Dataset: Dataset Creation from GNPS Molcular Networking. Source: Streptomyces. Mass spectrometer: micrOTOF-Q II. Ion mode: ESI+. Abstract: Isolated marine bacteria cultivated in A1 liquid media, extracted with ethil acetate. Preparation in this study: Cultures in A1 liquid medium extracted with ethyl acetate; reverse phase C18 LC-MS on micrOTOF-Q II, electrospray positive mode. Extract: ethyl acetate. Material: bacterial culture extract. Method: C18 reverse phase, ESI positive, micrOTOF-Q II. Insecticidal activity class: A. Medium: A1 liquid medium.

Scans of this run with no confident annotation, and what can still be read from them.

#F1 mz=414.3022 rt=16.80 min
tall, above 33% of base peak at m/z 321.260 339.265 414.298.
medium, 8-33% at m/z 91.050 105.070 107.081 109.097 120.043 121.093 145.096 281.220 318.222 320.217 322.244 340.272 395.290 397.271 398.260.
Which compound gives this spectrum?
Tentative composition C26H40NO3+. Possibly formed in the source.

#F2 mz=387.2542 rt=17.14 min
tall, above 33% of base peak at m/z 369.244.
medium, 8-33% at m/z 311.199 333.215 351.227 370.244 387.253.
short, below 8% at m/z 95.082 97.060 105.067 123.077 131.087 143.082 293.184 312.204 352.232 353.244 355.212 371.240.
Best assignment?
Tentative composition C24H35O4+. This spectrum alone may not be enough to confirm it. Estimated probability 0.70.
Assigned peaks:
311.199 = C21H27O2+ loss of C3H8O2
351.227 = C24H31O2+ loss of 2 H2O
369.244 = C24H33O3+ loss of H2O
387.253 = C24H35O4+ precursor
Ranked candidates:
12alpha-hydroxy-3-oxochola-4,6-dien-24-oate, CC(CCC(=O)O)C1CCC2C3C=CC4=CC(=O)CCC4(C)C3CC(O)C12C as [M+H]+ (0.12)
3alpha,12alpha-Dihydroxy-6-oxo-5beta-chol-7-en-24-oic Acid, CC(CCC(=O)O)C1CCC2C3=CC(=O)C4CC(O)CCC4(C)C3CC(O)C21C as [M+H-H2O]+ (0.04)
other (0.84)

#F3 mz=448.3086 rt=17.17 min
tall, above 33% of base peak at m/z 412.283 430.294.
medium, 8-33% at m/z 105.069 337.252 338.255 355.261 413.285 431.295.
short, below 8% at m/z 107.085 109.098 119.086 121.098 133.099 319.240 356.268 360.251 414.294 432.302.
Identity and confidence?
Likely formula C26H41NO5 ([M+H]+, ion C26H42NO5+). Estimated probability 0.80.
Assigned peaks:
105.069 = C8H9+
107.085 = C8H11+
119.086 = C9H11+
319.240 = C24H31+ loss of C2H11NO5
337.252 = C24H33O+ loss of C2H9NO4
355.261 = C24H35O2+ loss of C2H7NO3
360.251 = C22H34NO3+ loss of C4H8O2
412.283 = C26H38NO3+ loss of 2 H2O
430.294 = C26H40NO4+ loss of H2O
Ranked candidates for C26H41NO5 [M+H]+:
CC(CCC(=O)NCC(=O)O)C1CCC2C3CCC4CC(=O)CCC4(C)C3CC(O)C12C (in silico) (0.08)
CC(CCC(=O)NCC(=O)O)C1CCC2C3C(O)CC4CC(=O)CCC4(C)C3CCC12C (in silico) (0.04)
other (0.88)

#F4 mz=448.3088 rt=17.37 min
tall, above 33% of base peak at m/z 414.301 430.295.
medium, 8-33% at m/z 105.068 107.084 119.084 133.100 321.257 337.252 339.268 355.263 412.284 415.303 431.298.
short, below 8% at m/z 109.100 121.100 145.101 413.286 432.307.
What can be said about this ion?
Composition C26H42NO5+; not identified further. Class: Steroids and steroid derivatives. Estimated probability 1.00.
Assigned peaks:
105.068 = C8H9+
107.084 = C8H11+
109.100 = C8H13+
119.084 = C9H11+
121.100 = C9H13+
133.100 = C10H13+
145.101 = C11H13+
321.257 = C24H33+ loss of C2H9NO5
337.252 = C24H33O+ loss of C2H9NO4
339.268 = C24H35O+ loss of C2H7NO4
355.263 = C24H35O2+ loss of C2H7NO3
412.284 = C26H38NO3+ loss of 2 H2O
430.295 = C26H40NO4+ loss of H2O

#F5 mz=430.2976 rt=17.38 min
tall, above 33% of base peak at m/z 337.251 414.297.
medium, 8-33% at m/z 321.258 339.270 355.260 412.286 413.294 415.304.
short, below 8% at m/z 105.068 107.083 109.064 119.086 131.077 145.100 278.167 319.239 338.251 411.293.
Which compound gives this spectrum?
Composition C26H40NO4+; not identified further. Another ion of the same compound would help confirm this.

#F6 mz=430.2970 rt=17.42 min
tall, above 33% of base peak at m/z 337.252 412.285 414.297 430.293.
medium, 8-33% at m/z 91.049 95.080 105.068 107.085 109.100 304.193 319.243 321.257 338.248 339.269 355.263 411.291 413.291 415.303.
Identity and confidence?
Tentative composition C26H40NO4+. Estimated probability 0.59.
Assigned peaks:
105.068 = C8H9+
107.085 = C8H11+
109.100 = C8H13+
319.243 = C24H31+ loss of C2H9NO4
321.257 = C24H33+ loss of C2H7NO4
337.252 = C24H33O+ loss of C2H7NO3
338.248 = C23H32NO+ loss of C3H8O3
339.269 = C24H35O+ loss of C2H5NO3
355.263 = C24H35O2+ loss of C2H5NO2
412.285 = C26H38NO3+ loss of H2O
430.293 = C26H40NO4+ precursor

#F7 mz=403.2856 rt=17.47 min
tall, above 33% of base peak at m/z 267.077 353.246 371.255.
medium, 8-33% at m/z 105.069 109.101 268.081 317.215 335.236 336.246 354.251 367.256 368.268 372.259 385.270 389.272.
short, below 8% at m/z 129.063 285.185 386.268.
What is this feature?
Tentative composition C25H39O4+. Another ion of the same compound would help confirm this. Estimated probability 0.79.
Assigned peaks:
105.069 = C8H9+
109.101 = C8H13+
285.185 = C19H25O2+ loss of C6H14O2
335.236 = C24H31O+ loss of CH8O3
353.246 = C24H33O2+ loss of CH6O2
371.255 = C24H35O3+ loss of CH4O
385.270 = C25H37O3+ loss of H2O

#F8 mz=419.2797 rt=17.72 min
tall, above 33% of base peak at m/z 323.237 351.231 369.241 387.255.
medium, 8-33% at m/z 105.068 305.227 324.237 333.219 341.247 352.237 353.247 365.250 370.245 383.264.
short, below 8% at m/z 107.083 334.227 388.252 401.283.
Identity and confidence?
Likely formula C25H38O5 ([M+H]+, ion C25H39O5+). Estimated probability 0.84.
Assigned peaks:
105.068 = C8H9+
323.237 = C23H31O+ loss of C2H8O4
333.219 = C24H29O+ loss of CH10O4
341.247 = C23H33O2+ loss of C2H6O3
351.231 = C24H31O2+ loss of CH8O3
353.247 = C24H33O2+ loss of CH6O3
369.241 = C24H33O3+ loss of CH6O2
387.255 = C24H35O4+ loss of CH4O
Ranked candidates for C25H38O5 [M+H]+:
COC(=O)CCC(C)C1CCC2C3C(=O)CC4CC(O)CCC4(C)C3CC(=O)C12C (in silico) (0.10)
COC(=O)CCC(C)C1CCC2C3CCC4CC(O)CCC4(C)C34OC4C(=O)C12C (0.05)
other (0.85)

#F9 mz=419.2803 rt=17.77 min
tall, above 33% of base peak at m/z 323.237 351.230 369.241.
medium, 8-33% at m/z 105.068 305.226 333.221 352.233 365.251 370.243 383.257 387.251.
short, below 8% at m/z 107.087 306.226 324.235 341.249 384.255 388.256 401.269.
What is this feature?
Likely formula C25H38O5 ([M+H]+, ion C25H39O5+). Class: Steroids and steroid derivatives. Estimated probability 0.85.
Assigned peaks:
105.068 = C8H9+
305.226 = C23H29+ loss of C2H10O5
323.237 = C23H31O+ loss of C2H8O4
333.221 = C24H29O+ loss of CH10O4
341.249 = C23H33O2+ loss of C2H6O3
351.230 = C24H31O2+ loss of CH8O3
369.241 = C24H33O3+ loss of CH6O2
383.257 = C25H35O3+ loss of 2 H2O
387.251 = C24H35O4+ loss of CH4O
401.269 = C25H37O4+ loss of H2O
Ranked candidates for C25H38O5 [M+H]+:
COC(=O)CCC(C)C1CCC2C3C(=O)CC4CC(O)CCC4(C)C3CC(=O)C12C (in silico) (0.10)
COC(=O)CCC(C)C1CCC2C3CCC4CC(O)CCC4(C)C34OC4C(=O)C12C (0.05)
other (0.85)

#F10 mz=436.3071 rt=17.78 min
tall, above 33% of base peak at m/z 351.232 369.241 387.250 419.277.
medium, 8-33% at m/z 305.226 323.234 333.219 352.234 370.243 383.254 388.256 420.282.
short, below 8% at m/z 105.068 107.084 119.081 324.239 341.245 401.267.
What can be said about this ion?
Likely formula C25H38O5 ([M+NH4]+, ion C25H42NO5+). Estimated probability 0.76.
Assigned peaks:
105.068 = C8H9+
107.084 = C8H11+
305.226 = C23H29+ loss of C2H13NO5
323.234 = C23H31O+ loss of C2H11NO4
333.219 = C24H29O+ loss of CH13NO4
341.245 = C23H33O2+ loss of C2H9NO3
351.232 = C24H31O2+ loss of CH11NO3
369.241 = C24H33O3+ loss of CH9NO2
383.254 = C25H35O3+ loss of 2 H2O + NH3
387.250 = C24H35O4+ loss of CH7NO
401.267 = C25H37O4+ loss of H2O + NH3
419.277 = C25H39O5+ loss of NH3
Ranked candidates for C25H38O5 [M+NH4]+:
COC(=O)CCC(C)C1CCC2C3C(=O)CC4CC(O)CCC4(C)C3CC(=O)C12C (in silico) (0.14)
COC(=O)CCC(C)C1CCC2C3CCC4CC(O)CCC4(C)C34OC4C(=O)C12C (0.03)
other (0.83)

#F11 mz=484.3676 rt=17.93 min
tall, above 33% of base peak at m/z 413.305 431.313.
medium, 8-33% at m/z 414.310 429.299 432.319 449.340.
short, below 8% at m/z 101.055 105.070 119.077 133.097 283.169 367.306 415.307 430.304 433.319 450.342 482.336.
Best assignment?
[M+NH4]+ of C27H46O6; probably CC(CCCC(CO)C(=O)O)C1CCC2C3C(O)CC4CC(O)CCC4(C)C3CC(O)C12C or a near isomer. Estimated probability 0.81.
Assigned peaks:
105.070 = C8H9+
413.305 = C27H41O3+ loss of H9NO3
431.313 = C27H43O4+ loss of 2 H2O + NH3
Ranked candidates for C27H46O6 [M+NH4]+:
CC(CCC(O)C(C)C(=O)O)C1CCC2C3C(O)CC4CC(O)CCC4(C)C3CC(O)C12C (0.29)
CC(CCCC(C)(O)C(=O)O)C1CCC2C3C(O)CC4CC(O)CCC4(C)C3CC(O)C12C (0.09)
CC(CC(O)CC(C)C1CCC2C3C(O)CC4CC(O)CCC4(C)C3CC(O)C12C)C(=O)O (0.08)
CC(CCCC(C)C1CCC2C3C(O)C(O)C4CC(O)CCC4(C)C3CC(O)C12C)C(=O)O (0.07)
CC(CCCC(CO)C(=O)O)C1CCC2C3C(O)CC4CC(O)CCC4(C)C3CC(O)C12C (0.05)
other (0.42)

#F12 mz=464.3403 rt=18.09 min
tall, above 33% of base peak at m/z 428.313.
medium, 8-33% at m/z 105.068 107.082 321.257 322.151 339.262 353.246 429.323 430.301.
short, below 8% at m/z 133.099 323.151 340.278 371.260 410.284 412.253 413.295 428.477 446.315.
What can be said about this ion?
Likely formula C27H45NO5 ([M+H]+, ion C27H46NO5+). Estimated probability 0.77.
Assigned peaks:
105.068 = C8H9+
133.099 = C10H13+
321.257 = C24H33+ loss of C3H13NO5
353.246 = C24H33O2+ loss of C3H13NO3
371.260 = C24H35O3+ loss of C3H11NO2
410.284 = C23H40NO5+ loss of C4H6
428.313 = C27H42NO3+ loss of 2 H2O
Ranked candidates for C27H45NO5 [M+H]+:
CNCC(=O)C1CC(O)CC2CC(O)C3C4CCC(C(C)CCC(=O)O)C4(C)CCC3C21C (0.09)
Sarcoursodeoxycholic acid, CC(CCC(=O)N(C)CC(=O)O)C1CCC2C3C(O)CC4CC(O)CCC4(C)C3CCC12C (0.04)
other (0.87)

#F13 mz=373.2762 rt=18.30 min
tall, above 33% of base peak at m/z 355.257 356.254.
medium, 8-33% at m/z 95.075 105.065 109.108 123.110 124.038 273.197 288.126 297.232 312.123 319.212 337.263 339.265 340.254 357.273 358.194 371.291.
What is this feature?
Composition C24H37O3+; not identified further. A better scan would help confirm this. Some main peaks are unassigned, so the spectrum may be mixed.

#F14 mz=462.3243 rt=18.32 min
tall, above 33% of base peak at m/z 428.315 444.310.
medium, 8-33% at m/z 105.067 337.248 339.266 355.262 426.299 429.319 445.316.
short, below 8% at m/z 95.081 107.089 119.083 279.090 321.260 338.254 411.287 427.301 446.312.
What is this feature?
Tentative composition C27H44NO5+. Estimated probability 0.71.
Assigned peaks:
321.260 = C17H37O5+ loss of C10H7N
337.248 = C24H33O+ loss of C3H11NO4
339.266 = C24H35O+ loss of C3H9NO4
355.262 = C24H35O2+ loss of C3H9NO3
426.299 = C27H40NO3+ loss of 2 H2O
444.310 = C27H42NO4+ loss of H2O

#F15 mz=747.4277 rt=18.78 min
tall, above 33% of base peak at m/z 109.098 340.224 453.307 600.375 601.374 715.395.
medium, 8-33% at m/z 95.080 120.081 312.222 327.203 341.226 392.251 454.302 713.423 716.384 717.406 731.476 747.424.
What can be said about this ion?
Losses from the precursor: CH2O to 717.406, CH5N to 716.384, CH4O to 715.395.

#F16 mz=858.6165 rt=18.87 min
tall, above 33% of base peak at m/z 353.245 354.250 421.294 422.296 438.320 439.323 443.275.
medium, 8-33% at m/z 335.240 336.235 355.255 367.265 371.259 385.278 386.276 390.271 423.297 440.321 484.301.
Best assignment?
Tentatively COC(=O)CCC(C)C1CCC2C3C(O)CC4CC(O)CCC4(C)C3CC(=O)C12C or a related isomer (C25H40O5, [2M+NH4]+). Class: Steroids and steroid derivatives. Another ion of the same compound would help confirm this. Estimated probability 0.57.
Assigned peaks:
335.240 = C17H35O6+
336.235 = C16H34NO6+
353.245 = C24H33O2+
354.250 = C16H36NO7+
371.259 = C24H35O3+
421.294 = C25H41O5+
438.320 = C25H44NO5+
484.301 = C29H42NO5+

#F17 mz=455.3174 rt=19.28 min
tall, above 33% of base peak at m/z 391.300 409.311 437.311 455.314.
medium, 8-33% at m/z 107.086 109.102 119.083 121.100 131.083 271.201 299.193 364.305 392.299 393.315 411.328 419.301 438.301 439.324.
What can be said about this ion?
Tentative composition C29H43O4+. Estimated probability 0.59.
Assigned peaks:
107.086 = C8H11+
109.102 = C8H13+
121.100 = C9H13+
271.201 = C19H27O+ loss of C10H16O3
391.300 = C28H39O+ loss of CH2O2 + H2O
393.315 = C28H41O+ loss of CH2O3
409.311 = C28H41O2+ loss of CH2O2
411.328 = C28H43O2+ loss of CO2
455.314 = C29H43O4+ precursor

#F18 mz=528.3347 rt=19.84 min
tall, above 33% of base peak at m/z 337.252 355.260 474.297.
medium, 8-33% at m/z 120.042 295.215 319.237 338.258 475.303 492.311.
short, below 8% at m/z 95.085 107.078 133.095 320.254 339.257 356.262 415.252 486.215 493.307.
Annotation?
Likely formula C31H45NO6 ([M+H]+, ion C31H46NO6+). Estimated probability 0.84.
Assigned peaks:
95.085 = C7H11+
337.252 = C24H33O+ loss of C7H13NO5
355.260 = C24H35O2+ loss of C7H11NO4
474.297 = C31H40NO3+ loss of 3 H2O
492.311 = C31H42NO4+ loss of 2 H2O
Ranked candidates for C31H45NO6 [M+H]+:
CC(CCC(=O)Nc1ccccc1C(=O)O)C1CCC2C3C(O)CC4CC(O)CCC4(C)C3CC(O)C12C (0.11)
other (0.89)

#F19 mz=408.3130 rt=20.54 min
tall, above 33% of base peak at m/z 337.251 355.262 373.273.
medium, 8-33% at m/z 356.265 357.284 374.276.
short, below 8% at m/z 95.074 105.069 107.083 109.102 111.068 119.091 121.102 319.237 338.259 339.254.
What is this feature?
Likely formula C24H38O4 ([M+NH4]+, ion C24H42NO4+). Class: Steroids and steroid derivatives. Estimated probability 0.97.
Assigned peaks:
105.069 = C8H9+
337.251 = C24H33O+ loss of H9NO3
355.262 = C24H35O2+ loss of 2 H2O + NH3
373.273 = C24H37O3+ loss of H2O + NH3
Ranked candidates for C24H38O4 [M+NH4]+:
3a,7k-chenodeoxy-cholic-acid, CC(CCC(=O)O)C1CCC2C3C(=O)CC4CC(O)CCC4(C)C3CCC12C (0.30)
12alpha-hydroxy-3-oxo-5beta-cholan-24-oate, CC(CCC(=O)O)C1CCC2C3CCC4CC(=O)CCC4(C)C3CC(O)C12C (0.17)
CC(CCC(=O)O)C1CCC2C3CC(=O)C4CC(O)CCC4(C)C3CCC12C (0.05)
other (0.48)

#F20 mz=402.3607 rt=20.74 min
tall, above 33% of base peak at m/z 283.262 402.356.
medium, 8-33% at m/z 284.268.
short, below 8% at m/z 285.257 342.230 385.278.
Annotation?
Ranked ion formulas (unconfirmed): C23H48NO4+ 0.53.

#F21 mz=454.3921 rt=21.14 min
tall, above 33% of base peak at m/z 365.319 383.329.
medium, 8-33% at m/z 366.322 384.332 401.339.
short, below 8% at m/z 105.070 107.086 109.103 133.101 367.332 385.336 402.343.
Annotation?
Tentatively 5beta-cholestane-3alpha,7alpha,12alpha,26-tetrol, CC(CO)CCCC(C)C1CCC2C3C(O)CC4CC(O)CCC4(C)C3CC(O)C12C or a related isomer (C27H48O4, [M+NH4]+). Estimated probability 0.58.
Assigned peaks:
105.070 = C8H9+
107.086 = C8H11+
365.319 = C27H41+ loss of H11NO4
383.329 = C27H43O+ loss of H9NO3
401.339 = C27H45O2+ loss of 2 H2O + NH3
Ranked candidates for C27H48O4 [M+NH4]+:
Cholestane-3,7,12,25-tetrol, CC(CCCC(C)(C)O)C1CCC2C3C(O)CC4CC(O)CCC4(C)C3CC(O)C12C (0.08)
5beta-Cholestane-3alpha,7alpha,12alpha,23-tetrol, CC(C)CC(O)CC(C)C1CCC2C3C(O)CC4CC(O)CCC4(C)C3CC(O)C12C (0.05)
5beta-cholestane-3alpha,7alpha,12alpha,24-tetrol, CC(C)C(O)CCC(C)C1CCC2C3C(O)CC4CC(O)CCC4(C)C3CC(O)C12C (0.04)
5beta-cholestane-3alpha,7alpha,12alpha,26-tetrol, CC(CO)CCCC(C)C1CCC2C3C(O)CC4CC(O)CCC4(C)C3CC(O)C12C (0.03)
other (0.80)

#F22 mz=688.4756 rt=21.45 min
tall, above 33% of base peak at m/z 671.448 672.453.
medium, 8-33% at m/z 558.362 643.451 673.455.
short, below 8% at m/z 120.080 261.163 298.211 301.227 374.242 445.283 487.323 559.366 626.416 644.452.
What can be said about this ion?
Losses from the precursor: NH3 to 671.448, CH3NO to 643.451. Ranked ion formulas (unconfirmed): C40H66NO8+ 0.12.

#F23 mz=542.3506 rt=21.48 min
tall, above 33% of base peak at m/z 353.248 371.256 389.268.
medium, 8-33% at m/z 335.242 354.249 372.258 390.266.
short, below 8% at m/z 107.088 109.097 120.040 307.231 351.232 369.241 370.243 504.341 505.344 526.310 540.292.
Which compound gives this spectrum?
Likely formula C32H44O6 ([M+NH4]+, ion C32H48NO6+). Estimated probability 0.90.
Assigned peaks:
335.242 = C17H35O6+
353.248 = C24H33O2+ loss of C8H15NO4
369.241 = C24H33O3+ loss of C8H15NO3
371.256 = C24H35O3+ loss of C8H13NO3
389.268 = C24H37O4+ loss of C8H11NO2
390.266 = C23H36NO4+ loss of C9H12O2

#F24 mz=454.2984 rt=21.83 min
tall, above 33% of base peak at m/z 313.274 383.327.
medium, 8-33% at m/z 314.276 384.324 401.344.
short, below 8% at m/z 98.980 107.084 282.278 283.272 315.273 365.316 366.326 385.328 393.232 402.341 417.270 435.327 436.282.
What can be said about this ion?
Tentative composition C21H45NO7P+. Estimated probability 0.87.
Assigned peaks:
282.278 = C18H36NO+ loss of C3H9O6P
313.274 = C19H37O3+ loss of C2H8NO4P

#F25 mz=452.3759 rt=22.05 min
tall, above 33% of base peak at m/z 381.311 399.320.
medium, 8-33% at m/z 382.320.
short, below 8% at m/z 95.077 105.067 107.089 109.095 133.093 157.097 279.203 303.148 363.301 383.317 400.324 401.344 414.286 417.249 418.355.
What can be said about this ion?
Tentative composition C27H50NO4+. Estimated probability 0.66.
Assigned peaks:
363.301 = C27H39+ loss of H11NO4
381.311 = C27H41O+ loss of H9NO3
399.320 = C27H43O2+ loss of 2 H2O + NH3
Ranked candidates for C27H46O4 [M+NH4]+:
7alpha,12alpha,24-trihydroxy-5beta-cholestan-3-one, CC(C)C(O)CCC(C)C1CCC2C3C(O)CC4CC(=O)CCC4(C)C3CC(O)C12C (0.04)
5alpha-Cholest-25-ene-3alpha,7alpha,12alpha,26-tetrol, CC(=CO)CCCC(C)C1CCC2C3C(O)CC4CC(O)CCC4(C)C3CC(O)C12C (0.04)
3alpha,12alpha,25-Trihydroxy-5beta-cholestan-7-one, CC(CCCC(C)(C)O)C1CCC2C3C(=O)CC4CC(O)CCC4(C)C3CC(O)C12C (0.03)
other (0.89)
